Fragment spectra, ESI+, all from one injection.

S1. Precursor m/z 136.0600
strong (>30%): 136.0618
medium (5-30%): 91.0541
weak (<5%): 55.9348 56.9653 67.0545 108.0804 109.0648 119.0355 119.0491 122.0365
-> By mass alone: 67.0545 C5H7+. tR 55 s.

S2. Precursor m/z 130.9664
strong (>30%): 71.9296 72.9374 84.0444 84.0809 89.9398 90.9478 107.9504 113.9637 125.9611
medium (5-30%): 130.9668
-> Reads as iron adduct ion (FeC2H5NO2+). tR 75 s.

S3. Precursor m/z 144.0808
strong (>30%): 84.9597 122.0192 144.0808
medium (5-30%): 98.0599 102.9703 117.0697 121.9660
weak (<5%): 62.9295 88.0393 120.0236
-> Ion formula probably C10H10N+. The call may need more than this one scan. Some main peaks are unassigned, so the spectrum may be mixed. tR 56 s.

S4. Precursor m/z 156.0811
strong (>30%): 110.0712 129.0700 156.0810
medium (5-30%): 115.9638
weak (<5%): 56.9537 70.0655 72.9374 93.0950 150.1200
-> Ion formula probably C11H10N+. tR 87 s.

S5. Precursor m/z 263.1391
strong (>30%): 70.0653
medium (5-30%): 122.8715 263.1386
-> Likely formula C14H18N2O3 ([M+H]+, ion C14H19N2O3+). This scan alone may not settle the call. tR 75 s.
Peak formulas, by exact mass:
263.1386: C14H19N2O3+ (precursor)
70.0653: C4H8N+

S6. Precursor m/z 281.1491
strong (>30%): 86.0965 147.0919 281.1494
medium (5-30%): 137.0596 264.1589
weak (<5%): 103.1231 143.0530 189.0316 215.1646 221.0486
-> Likely formula C14H20N2O4 ([M+H]+, ion C14H21N2O4+). This scan alone may not settle the call. tR 79 s.
Peak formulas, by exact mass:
281.1494: C14H21N2O4+ (precursor)
147.0919: C9H11N2+
137.0596: C8H9O2+
103.1231: C5H15N2+
86.0965: C5H12N+

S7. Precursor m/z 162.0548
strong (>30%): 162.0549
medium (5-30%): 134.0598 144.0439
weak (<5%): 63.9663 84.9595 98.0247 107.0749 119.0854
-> Likely formula C9H7NO2 ([M+H]+, ion C9H8NO2+). tR 60 s.
Peak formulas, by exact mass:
162.0549: C9H8NO2+ (precursor)
144.0439: C9H6NO+ (H2O lost)
134.0598: C8H8NO+ (CO lost)
Candidates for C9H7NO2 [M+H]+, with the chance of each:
2H-1,2-benzoxazine-8-carbaldehyde, O=Cc1cccc2c1ONC=C2 (0.17)
1,7-dihydroquinoline-2,8-dione, O=C1CC=Cc2ccc(=O)[nH]c21 (0.06)
3,7-dihydroquinoline-4,6-dione, O=C1C=C2C(=O)CC=NC2=CC1 (0.04)
none of these (0.73)

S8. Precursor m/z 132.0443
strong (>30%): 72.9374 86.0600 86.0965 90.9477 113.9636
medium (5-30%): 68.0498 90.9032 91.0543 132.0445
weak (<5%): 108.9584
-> By mass alone: 68.0498 C4H6N+. tR 61 s.

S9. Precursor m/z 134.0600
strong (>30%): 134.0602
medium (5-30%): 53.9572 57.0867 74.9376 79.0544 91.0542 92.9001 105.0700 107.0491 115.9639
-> Composition C8H8NO+; not identified further. tR 96 s.

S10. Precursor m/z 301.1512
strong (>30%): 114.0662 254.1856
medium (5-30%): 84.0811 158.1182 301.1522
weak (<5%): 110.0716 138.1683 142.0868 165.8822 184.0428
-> By mass alone: 158.1182 C8H16NO2+, 114.0662 C4H8N3O+, 84.0811 C5H10N+. tR 61 s.

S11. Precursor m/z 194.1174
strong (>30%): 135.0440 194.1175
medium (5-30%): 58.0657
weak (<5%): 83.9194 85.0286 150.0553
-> Tentatively (4-carboxyphenyl)methyl-trimethylazanium, C[N+](C)(C)Cc1ccc(C(=O)O)cc1 (C11H16NO2, [M]+). tR 72 s.
Peak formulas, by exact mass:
194.1175: C11H16NO2+ (precursor)
135.0440: C8H7O2+ (C3H9N lost)
58.0657: C3H8N+
Candidates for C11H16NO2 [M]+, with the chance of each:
(4-carboxyphenyl)methyl-trimethylazanium, C[N+](C)(C)Cc1ccc(C(=O)O)cc1 (0.57)
(3-carboxyphenyl)methyl-trimethylazanium, C[N+](C)(C)Cc1cccc(C(=O)O)c1 (0.06)
none of these (0.37)

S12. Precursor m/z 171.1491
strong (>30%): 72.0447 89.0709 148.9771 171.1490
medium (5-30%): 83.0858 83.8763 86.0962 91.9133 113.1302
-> Likely formula C9H18N2O ([M+H]+, ion C9H19N2O+). tR 76 s.
Peak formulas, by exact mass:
171.1490: C9H19N2O+ (precursor)
89.0709: C3H9N2O+ (C6H10 lost)
86.0962: C5H12N+ (C4H7NO lost)
83.0858: C6H11+ (C3H8N2O lost)
72.0447: C3H6NO+ (C6H13N lost)
Candidates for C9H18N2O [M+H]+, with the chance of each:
3-Cyclohexyl-1,1-dimethylurea, CN(C)C(=O)NC1CCCCC1 (0.27)
none of these (0.73)

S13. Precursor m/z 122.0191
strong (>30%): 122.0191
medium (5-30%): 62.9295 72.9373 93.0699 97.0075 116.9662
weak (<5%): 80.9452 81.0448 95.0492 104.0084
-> Losses from the precursor: H2O to 104.0084. tR 92 s.

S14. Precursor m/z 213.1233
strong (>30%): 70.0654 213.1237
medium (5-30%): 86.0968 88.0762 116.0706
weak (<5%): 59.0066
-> Tentatively Pro-Pro, O=C(O)C1CCCN1C(=O)C1CCCN1 or a related isomer (C10H16N2O3, [M+H]+). Likely class: Carboxylic acids and derivatives. tR 93 s.
Peak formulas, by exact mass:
213.1237: C10H17N2O3+ (precursor)
116.0706: C5H10NO2+ (C5H7NO lost)
88.0762: C4H10NO+
86.0968: C5H12N+
70.0654: C4H8N+
Candidates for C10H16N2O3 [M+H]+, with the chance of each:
Pro-Pro, O=C(O)C1CCCN1C(=O)C1CCCN1 (0.61)
none of these (0.39)

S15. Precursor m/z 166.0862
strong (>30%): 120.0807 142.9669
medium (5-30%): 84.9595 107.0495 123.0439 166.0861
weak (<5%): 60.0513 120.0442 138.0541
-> Tentatively Phenylalanine, NC(Cc1ccccc1)C(=O)O (C9H11NO2, [M+H]+). tR 59 s.
Peak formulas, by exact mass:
166.0861: C9H12NO2+ (precursor)
138.0541: C7H8NO2+ (C2H4 lost)
123.0439: C7H7O2+ (C2H5N lost)
120.0807: C8H10N+ (CH2O2 lost)
107.0495: C7H7O+ (C2H5NO lost)
Candidates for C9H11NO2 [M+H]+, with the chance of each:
Phenylalanine, NC(Cc1ccccc1)C(=O)O (0.65)
none of these (0.35)

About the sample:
Source: Mus musculus
Mass spectrometer: Q Exactive
Study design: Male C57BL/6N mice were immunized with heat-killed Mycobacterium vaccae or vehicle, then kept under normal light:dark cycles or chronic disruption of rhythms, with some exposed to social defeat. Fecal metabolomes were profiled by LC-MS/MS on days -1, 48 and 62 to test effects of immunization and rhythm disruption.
Social defeat: SD
Latitude and longitude as deposited: 40.10 N, 107.25 W
Material: feces
Strain: C57BL/6N
Setting: normal light:dark cycle
Time: day 62
Method: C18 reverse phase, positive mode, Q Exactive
Treatment: vehicle (borate-buffered saline)
Dataset: ONR Primary - Stool
Repository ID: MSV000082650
